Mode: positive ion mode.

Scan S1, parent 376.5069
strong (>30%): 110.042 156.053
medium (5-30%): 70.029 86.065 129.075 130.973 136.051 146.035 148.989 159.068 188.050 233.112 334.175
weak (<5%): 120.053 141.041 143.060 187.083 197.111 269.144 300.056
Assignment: Likely inorganic or metal-containing ion. A better scan would help confirm this. (p = 0.75). RT 55 s.

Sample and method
Sample origin: Staphylococcus sp.
Mass spectrometer: impact HD
Run details: setting: human skin isolate; material: culture extract of skin isolate; extract: SPE HLB, 100% MeOH elution; medium: TSB
Study: Human Skin Microbiome Isolates
Keywords: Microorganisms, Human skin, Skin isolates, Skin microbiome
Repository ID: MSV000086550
